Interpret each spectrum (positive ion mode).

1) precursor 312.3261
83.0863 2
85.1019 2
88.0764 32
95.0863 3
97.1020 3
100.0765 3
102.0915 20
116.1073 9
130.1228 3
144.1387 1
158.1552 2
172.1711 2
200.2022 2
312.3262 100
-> Ion C20H42NO+, likely [M+H]+ of C20H41NO; structure open. A better scan would help confirm this. Estimated probability 0.90. tR 11.2 min.
Possible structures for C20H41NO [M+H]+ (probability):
- Icosanamide, CCCCCCCCCCCCCCCCCCCC(N)=O, p=0.20
- N-octadecylacetamide, CCCCCCCCCCCCCCCCCCNC(C)=O, p=0.04
- something else, p=0.76
Peak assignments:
- 312.3262: C20H42NO+ (precursor)
- 200.2022: C12H26NO+
- 158.1552: C9H20NO+
- 144.1387: C8H18NO+
- 130.1228: C7H16NO+
- 116.1073: C6H14NO+
- 102.0915: C5H12NO+
- 100.0765: C5H10NO+
- 97.1020: C7H13+
- 95.0863: C7H11+
- 88.0764: C4H10NO+
- 85.1019: C6H13+
- 83.0863: C6H11+

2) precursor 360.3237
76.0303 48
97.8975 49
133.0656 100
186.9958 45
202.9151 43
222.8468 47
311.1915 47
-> Composition C22H43NNaO+; not identified further. This ion alone may not settle the call. Some main peaks are unassigned, so the spectrum may be mixed. tR 11.0 min.

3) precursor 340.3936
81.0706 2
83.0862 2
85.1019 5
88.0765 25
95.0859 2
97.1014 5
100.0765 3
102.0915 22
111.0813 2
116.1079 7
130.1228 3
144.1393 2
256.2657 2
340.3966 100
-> Ion formula probably C23H50N+. A better scan would help confirm this. tR 11.0 min.

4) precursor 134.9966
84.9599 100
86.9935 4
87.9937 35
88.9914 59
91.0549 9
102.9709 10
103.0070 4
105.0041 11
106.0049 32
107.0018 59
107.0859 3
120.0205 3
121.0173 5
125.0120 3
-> Reads as calcium adduct ion (CaC2H7O4+). Estimated probability 0.92. tR 11.2 min.

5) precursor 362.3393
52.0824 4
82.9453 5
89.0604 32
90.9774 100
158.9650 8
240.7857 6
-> Composition C22H45NNaO+; not identified further. This ion alone may not settle the call. Some main peaks are unassigned, so the spectrum may be mixed. tR 11.2 min.

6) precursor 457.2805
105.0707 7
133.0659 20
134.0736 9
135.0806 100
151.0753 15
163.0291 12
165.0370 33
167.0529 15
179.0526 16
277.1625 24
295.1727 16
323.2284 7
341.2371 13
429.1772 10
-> Ion C25H45O3S2+, likely [M+H]+ of C25H44O3S2; structure open. Estimated probability 0.79. tR 10.8 min.
Peak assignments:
- 295.1727: C17H27O2S+
- 277.1625: C17H25OS+
- 179.0526: C10H11OS+
- 167.0529: C9H11OS+
- 165.0370: C9H9OS+
- 151.0753: C9H11O2+
- 135.0806: C9H11O+
- 133.0659: C9H9O+
- 105.0707: C8H9+

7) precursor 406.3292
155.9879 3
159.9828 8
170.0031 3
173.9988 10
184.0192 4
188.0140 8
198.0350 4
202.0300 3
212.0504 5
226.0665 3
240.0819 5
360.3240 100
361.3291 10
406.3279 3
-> Ion formula probably C23H45NNaO3+. A better scan would help confirm this. Estimated probability 0.90. tR 10.8 min.
Possible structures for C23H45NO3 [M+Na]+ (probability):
- Serinolamide A, CCCCCCCCCCCCCC=CCCC(=O)N(C)C(CO)COC, p=0.21
- 11-(dodecanoylamino)undecanoic acid, CCCCCCCCCCCC(=O)NCCCCCCCCCCC(=O)O, p=0.03
- something else, p=0.76
Peak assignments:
- 406.3279: C23H45NNaO3+ (precursor)
- 360.3240: C22H43NNaO+ loss of CH2O2

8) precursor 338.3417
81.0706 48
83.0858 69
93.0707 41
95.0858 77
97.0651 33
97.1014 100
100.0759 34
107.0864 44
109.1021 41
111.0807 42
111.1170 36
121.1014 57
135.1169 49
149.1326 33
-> Ion C22H44NO+, likely [M+H]+ of C22H43NO; structure open. Likely class: Fatty Acyls. Estimated probability 0.96. tR 10.8 min.
Peak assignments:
- 149.1326: C11H17+
- 135.1169: C10H15+
- 121.1014: C9H13+
- 111.1170: C8H15+
- 111.0807: C7H11O+
- 109.1021: C8H13+
- 107.0864: C8H11+
- 100.0759: C5H10NO+
- 97.1014: C7H13+
- 97.0651: C6H9O+
- 95.0858: C7H11+
- 93.0707: C7H9+
- 83.0858: C6H11+
- 81.0706: C6H9+

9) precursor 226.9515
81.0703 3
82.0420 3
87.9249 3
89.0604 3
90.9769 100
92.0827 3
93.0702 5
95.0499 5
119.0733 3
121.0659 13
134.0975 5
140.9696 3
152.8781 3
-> Reads as salt cluster ion (C3HO4F3Na3+). A better scan would help confirm this. Estimated probability 0.93. tR 10.9 min.

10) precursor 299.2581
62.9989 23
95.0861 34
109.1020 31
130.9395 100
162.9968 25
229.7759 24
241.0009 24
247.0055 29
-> Ion C18H35O3+, likely [M+H]+ of C18H34O3; structure open. tR 10.9 min.

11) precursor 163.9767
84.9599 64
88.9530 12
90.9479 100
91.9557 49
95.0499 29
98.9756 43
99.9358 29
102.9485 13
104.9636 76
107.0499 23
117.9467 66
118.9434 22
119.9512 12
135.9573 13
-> Likely inorganic or metal-containing ion. Estimated probability 0.80. tR 11.2 min.

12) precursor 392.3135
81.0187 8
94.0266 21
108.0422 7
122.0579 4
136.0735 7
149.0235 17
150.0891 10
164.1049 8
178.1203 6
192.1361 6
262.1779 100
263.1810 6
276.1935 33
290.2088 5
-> Ion C22H43NNaO3+, likely [M+Na]+ of C22H43NO3; structure open. A better scan would help confirm this. Estimated probability 0.74. tR 11.1 min.
Peak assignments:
- 276.1935: C15H27NNaO2+
- 262.1779: C14H25NNaO2+
- 192.1361: C10H19NNaO+
- 178.1203: C9H17NNaO+
- 164.1049: C8H15NNaO+
- 150.0891: C7H13NNaO+
- 136.0735: C6H11NNaO+
- 122.0579: C5H9NNaO+
- 108.0422: C4H7NNaO+
- 94.0266: C3H5NNaO+

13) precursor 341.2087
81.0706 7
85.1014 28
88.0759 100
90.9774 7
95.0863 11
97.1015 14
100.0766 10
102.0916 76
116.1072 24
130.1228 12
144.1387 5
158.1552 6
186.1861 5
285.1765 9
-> Ion formula probably C17H34KO4+. This ion alone may not settle the call. tR 11.0 min.

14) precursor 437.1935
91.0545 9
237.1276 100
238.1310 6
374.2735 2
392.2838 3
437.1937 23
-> Low-mass fragments fit 91.0545 C7H7+. No confident formula. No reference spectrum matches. tR 11.1 min.

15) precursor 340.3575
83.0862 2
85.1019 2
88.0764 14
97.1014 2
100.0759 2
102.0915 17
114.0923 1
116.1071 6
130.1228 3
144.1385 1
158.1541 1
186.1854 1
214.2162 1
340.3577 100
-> Tentatively Docosanamide, CCCCCCCCCCCCCCCCCCCCCC(N)=O or a related isomer (C22H45NO, [M+H]+). Likely class: Fatty Acyls. Estimated probability 0.68. tR 11.1 min.
Possible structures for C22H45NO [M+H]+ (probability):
- Docosanamide, CCCCCCCCCCCCCCCCCCCCCC(N)=O, p=0.68
- something else, p=0.32
Peak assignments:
- 340.3577: C22H46NO+ (precursor)
- 214.2162: C13H28NO+
- 186.1854: C11H24NO+
- 158.1541: C9H20NO+
- 144.1385: C8H18NO+
- 130.1228: C7H16NO+
- 116.1071: C6H14NO+
- 114.0923: C6H12NO+
- 102.0915: C5H12NO+
- 100.0759: C5H10NO+
- 97.1014: C7H13+
- 88.0764: C4H10NO+
- 85.1019: C6H13+
- 83.0862: C6H11+

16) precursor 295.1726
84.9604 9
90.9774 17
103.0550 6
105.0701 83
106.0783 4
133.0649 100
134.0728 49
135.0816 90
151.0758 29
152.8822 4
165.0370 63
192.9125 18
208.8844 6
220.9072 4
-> Ion formula probably C17H27O2S+. Estimated probability 0.79. tR 10.8 min.
Peak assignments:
- 165.0370: C9H9OS+
- 151.0758: C9H11O2+
- 135.0816: C9H11O+
- 134.0728: C9H10O+•
- 133.0649: C9H9O+
- 105.0701: C8H9+
- 103.0550: C8H7+

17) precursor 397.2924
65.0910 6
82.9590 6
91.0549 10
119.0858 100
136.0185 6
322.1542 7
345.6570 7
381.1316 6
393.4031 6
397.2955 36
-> Low-mass fragments fit 119.0858 C9H11+, 91.0549 C7H7+. No confident formula. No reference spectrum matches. tR 10.7 min.

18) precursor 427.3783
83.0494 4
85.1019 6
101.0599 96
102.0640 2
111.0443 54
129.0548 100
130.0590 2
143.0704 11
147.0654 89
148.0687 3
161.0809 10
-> Ion C26H51O4+, likely [M+H]+ of C26H50O4; structure open. Likely class: Fatty Acyls. Estimated probability 0.99. tR 10.7 min.
Possible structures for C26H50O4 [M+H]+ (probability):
- bis(8-methylnonyl) hexanedioate, CC(C)CCCCCCCOC(=O)CCCCC(=O)OCCCCCCCC(C)C, p=0.07
- didecyl hexanedioate, CCCCCCCCCCOC(=O)CCCCC(=O)OCCCCCCCCCC, p=0.03
- something else, p=0.90
Peak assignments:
- 161.0809: C7H13O4+
- 147.0654: C6H11O4+
- 143.0704: C7H11O3+
- 129.0548: C6H9O3+
- 111.0443: C6H7O2+
- 101.0599: C5H9O2+
- 85.1019: C6H13+
- 83.0494: C5H7O+

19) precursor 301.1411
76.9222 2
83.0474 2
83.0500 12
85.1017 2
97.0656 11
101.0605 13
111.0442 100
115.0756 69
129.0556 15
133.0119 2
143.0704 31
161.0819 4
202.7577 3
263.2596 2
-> Ion formula probably C16H22NaO4+. A better scan would help confirm this. Estimated probability 0.81. tR 11.2 min.
Peak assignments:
- 161.0819: C7H13O4+
- 143.0704: C7H11O3+
- 129.0556: C6H9O3+
- 115.0756: C6H11O2+
- 111.0442: C6H7O2+
- 101.0605: C5H9O2+
- 97.0656: C6H9O+
- 83.0500: C5H7O+

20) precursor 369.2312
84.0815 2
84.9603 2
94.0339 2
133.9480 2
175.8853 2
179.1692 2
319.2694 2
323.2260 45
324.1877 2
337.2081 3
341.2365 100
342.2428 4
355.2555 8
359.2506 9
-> Precursor loses CO to 341.2365, CH2O2 to 323.2260. No confident formula. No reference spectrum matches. tR 11.1 min.

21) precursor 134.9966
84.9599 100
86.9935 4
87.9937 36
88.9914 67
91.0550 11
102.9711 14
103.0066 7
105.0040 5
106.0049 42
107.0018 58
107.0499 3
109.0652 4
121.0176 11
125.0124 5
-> Reads as calcium adduct ion (CaC2H7O4+). Estimated probability 0.92. tR 10.8 min.

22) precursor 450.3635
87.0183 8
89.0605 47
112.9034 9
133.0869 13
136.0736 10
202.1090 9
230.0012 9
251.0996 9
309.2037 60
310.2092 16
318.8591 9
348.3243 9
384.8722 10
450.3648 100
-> Ion C26H50NaO4+, likely [M+Na]+ of C26H50O4; structure open. What was isolated is the M+1 isotope of that ion. Estimated probability 0.89. tR 11.1 min.

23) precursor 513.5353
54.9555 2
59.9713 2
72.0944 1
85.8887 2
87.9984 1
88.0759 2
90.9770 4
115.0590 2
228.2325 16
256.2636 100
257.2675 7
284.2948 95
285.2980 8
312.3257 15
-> Ion formula probably C35H70Na+. This ion alone may not settle the call. Some main peaks are unassigned, so the spectrum may be mixed. tR 10.9 min.

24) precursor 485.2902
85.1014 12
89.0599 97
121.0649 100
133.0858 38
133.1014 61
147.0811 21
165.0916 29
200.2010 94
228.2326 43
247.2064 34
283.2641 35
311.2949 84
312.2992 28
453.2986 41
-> Tentatively CCCc1ccc(C2OC(C(O)CO)C3OC(c4ccc(CCC)cc4)OC(CCC)C3O2)cc1 (C29H40O6, [M+H]+). This ion alone may not settle the call. Estimated probability 0.51. tR 11.0 min.
Peak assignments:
- 283.2641: C18H35O2+
- 247.2064: C17H27O+
- 165.0916: C10H13O2+
- 147.0811: C10H11O+
- 133.1014: C10H13+
- 121.0649: C8H9O+
- 85.1014: C6H13+

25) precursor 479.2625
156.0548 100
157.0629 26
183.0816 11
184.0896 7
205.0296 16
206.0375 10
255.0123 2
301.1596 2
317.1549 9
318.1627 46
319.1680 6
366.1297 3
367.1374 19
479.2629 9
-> Ion formula probably C25H44NaO3S2+. Estimated probability 0.65. tR 10.8 min.
Peak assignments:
- 479.2629: C25H44NaO3S2+ (precursor)
- 367.1374: C17H28NaO3S2+
- 318.1627: C17H27NaO2S+•
- 317.1549: C17H26NaO2S+
- 157.0629: C9H10NaO+

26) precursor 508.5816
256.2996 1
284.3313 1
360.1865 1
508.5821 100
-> Ion C35H74N+, likely [M+H]+ of C35H73N; structure open. Likely class: Organonitrogen compounds. Estimated probability 0.78. tR 10.9 min.
Possible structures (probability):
- N-hexadecyl-N-methyloctadecan-1-amine, CCCCCCCCCCCCCCCCCCN(C)CCCCCCCCCCCCCCCC as [M+H]+, p=0.41
- heptadecyl-hexadecyl-dimethylazanium, CCCCCCCCCCCCCCCCC[N+](C)(C)CCCCCCCCCCCCCCCC as [M]+, p=0.03
- something else, p=0.56
Peak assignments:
- 508.5821: C35H74N+ (precursor)
- 284.3313: C19H42N+
- 256.2996: C17H38N+

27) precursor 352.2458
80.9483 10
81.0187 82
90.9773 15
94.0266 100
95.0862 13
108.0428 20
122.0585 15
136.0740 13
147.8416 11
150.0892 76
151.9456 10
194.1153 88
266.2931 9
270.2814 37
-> Ion C18H35NNaO4+, likely [M+Na]+ of C18H35NO4; structure open. Estimated probability 0.72. tR 11.0 min.
Possible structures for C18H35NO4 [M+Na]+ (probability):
- CCCCCCCCC1OOC(CCCCCCCC(N)=O)O1 (in silico), p=0.19
- something else, p=0.81
Peak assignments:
- 194.1153: C9H17NNaO2+
- 150.0892: C7H13NNaO+
- 136.0740: C6H11NNaO+
- 122.0585: C5H9NNaO+
- 108.0428: C4H7NNaO+
- 95.0862: C7H11+
- 94.0266: C3H5NNaO+
- 81.0187: CH5O4+

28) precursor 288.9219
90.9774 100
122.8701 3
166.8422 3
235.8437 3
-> Likely inorganic or metal-containing ion. Estimated probability 0.65. tR 11.0 min.

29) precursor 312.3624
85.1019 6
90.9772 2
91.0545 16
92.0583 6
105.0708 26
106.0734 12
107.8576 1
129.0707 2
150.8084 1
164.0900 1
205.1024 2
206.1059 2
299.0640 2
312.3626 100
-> Low-mass fragments fit 91.0545 C7H7+, 85.1019 C6H13+. No confident formula. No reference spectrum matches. tR 10.7 min.

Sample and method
Acquired on: Thermo Fusion
Material: metabolite standards
Run type: standard
Data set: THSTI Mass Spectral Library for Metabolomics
Tags: metabolomics, standards
